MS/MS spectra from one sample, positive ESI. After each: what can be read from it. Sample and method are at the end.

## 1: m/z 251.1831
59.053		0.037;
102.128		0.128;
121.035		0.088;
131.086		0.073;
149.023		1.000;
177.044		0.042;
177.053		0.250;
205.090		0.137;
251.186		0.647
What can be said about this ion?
By mass alone: 102.128 C6H16N+. Retention time: 1086 s.

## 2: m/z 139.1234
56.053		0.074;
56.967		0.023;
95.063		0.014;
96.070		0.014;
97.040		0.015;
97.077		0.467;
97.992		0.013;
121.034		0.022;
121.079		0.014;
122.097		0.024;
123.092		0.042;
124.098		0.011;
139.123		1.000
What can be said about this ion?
C8H15N2+; most likely C8H14N2 as [M+H]+. No structure assigned. Confidence 0.88. Retention time: 1190 s.
Peaks:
  139.123: C8H15N2+ (precursor)
  123.092: C7H11N2+ (loss of CH4)
  122.097: C8H12N+ (loss of NH3)
  97.077: C5H9N2+ (loss of C3H6)

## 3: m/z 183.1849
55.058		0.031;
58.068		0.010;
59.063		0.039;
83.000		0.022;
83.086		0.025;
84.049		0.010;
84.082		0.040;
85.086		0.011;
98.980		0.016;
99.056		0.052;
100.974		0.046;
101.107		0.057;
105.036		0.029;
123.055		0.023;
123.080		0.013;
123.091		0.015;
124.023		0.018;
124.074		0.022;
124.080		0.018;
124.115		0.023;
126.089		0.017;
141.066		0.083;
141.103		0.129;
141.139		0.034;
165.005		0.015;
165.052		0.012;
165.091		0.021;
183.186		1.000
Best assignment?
Neutral losses: C3H6 to 141.139. By mass alone: 141.139 C8H17N2+, 101.107 C5H13N2+, 83.086 C6H11+. Retention time: 1198 s.

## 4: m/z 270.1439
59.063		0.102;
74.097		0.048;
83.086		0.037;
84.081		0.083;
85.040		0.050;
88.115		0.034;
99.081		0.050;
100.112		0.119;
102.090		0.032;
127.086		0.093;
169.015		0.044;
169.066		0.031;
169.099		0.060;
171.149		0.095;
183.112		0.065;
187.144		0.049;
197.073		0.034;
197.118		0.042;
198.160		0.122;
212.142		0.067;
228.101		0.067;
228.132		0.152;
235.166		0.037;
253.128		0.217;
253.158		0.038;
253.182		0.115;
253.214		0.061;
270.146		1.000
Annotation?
Neutral losses: C2H2O to 228.132. By mass alone: 100.112 C6H14N+, 99.081 C6H11O+, 85.040 C3H5N2O+, 84.081 C5H10N+, 83.086 C6H11+, 74.097 C4H12N+. Commonly read as 84.081 (lysine or pipecolate immonium), though other structures fit. Retention time: 1192 s.

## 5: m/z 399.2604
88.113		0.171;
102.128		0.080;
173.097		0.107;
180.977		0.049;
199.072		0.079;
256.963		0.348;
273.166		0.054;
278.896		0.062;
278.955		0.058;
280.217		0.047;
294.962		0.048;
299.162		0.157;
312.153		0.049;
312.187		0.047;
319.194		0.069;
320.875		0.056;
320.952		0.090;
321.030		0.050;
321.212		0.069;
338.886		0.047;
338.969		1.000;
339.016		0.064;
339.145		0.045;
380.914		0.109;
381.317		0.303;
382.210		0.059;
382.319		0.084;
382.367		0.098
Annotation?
By mass alone: 102.128 C6H16N+, 88.113 C5H14N+. Retention time: 904 s.

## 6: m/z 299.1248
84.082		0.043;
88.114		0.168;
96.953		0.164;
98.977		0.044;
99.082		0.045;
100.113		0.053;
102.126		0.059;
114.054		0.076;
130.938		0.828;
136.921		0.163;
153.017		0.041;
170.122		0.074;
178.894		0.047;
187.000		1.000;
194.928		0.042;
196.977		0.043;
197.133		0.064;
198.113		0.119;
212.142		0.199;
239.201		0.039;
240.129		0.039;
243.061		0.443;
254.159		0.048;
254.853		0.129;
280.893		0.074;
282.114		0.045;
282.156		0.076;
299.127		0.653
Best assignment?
Neutral losses: C4H8 to 243.061. By mass alone: 100.113 C6H14N+. Retention time: 1076 s.

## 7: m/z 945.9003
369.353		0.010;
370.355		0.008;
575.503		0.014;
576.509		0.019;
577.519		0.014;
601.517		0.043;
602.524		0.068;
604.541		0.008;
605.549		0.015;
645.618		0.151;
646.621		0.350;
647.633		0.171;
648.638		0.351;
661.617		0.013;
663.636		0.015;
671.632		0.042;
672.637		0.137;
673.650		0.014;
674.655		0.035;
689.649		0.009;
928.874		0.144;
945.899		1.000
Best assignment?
Best ion formula, uncertain: C61H118NO5+. The selected precursor is its M+1 isotope peak. Confidence 0.72. Retention time: 685 s.

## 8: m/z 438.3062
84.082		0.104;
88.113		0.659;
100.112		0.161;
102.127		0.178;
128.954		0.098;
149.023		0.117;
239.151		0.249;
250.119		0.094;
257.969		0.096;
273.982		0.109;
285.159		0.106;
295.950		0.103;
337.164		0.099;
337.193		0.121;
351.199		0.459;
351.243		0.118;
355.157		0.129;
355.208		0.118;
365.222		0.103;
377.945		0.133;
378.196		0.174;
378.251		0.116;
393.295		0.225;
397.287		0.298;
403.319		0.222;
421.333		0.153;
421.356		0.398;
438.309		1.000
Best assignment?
By mass alone: 102.127 C6H16N+, 100.112 C6H14N+, 84.082 C5H10N+. Commonly read as 84.082 (lysine or pipecolate immonium), though other structures fit. Retention time: 1045 s.

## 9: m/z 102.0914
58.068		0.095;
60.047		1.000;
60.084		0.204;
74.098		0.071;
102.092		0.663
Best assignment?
Best ion formula, uncertain: C5H12NO+. Retention time: 1195 s.

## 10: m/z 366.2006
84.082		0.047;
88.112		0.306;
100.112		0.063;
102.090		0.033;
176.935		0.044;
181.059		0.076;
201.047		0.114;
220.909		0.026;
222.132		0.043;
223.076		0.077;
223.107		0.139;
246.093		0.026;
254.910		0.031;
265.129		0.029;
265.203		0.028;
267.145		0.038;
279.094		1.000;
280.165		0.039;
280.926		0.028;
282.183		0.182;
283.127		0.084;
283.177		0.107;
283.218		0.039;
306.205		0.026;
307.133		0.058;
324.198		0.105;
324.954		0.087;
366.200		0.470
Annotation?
By mass alone: 100.112 C6H14N+, 88.112 C5H14N+. Retention time: 1105 s.

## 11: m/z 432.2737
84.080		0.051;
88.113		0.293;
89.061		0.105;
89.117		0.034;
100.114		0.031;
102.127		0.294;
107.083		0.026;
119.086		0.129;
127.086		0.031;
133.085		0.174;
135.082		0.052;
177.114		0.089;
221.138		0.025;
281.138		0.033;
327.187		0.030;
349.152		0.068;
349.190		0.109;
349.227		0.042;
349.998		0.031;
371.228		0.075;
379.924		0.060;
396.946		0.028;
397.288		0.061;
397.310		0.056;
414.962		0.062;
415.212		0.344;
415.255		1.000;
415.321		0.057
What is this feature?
By mass alone: 119.086 C9H11+, 102.127 C6H16N+, 88.113 C5H14N+, 84.080 C5H10N+. Retention time: 704 s.

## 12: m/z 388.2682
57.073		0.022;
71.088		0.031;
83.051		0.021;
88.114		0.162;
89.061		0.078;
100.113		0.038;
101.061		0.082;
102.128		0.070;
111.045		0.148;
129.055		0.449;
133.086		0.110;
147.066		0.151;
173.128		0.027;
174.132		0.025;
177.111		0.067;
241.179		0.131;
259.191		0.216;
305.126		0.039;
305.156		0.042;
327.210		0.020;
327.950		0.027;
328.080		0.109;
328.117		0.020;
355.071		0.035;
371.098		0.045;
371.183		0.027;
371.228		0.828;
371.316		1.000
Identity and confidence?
By mass alone: 111.045 C6H7O2+, 102.128 C6H16N+, 101.061 C5H9O2+, 89.061 C4H9O2+. Retention time: 969 s.

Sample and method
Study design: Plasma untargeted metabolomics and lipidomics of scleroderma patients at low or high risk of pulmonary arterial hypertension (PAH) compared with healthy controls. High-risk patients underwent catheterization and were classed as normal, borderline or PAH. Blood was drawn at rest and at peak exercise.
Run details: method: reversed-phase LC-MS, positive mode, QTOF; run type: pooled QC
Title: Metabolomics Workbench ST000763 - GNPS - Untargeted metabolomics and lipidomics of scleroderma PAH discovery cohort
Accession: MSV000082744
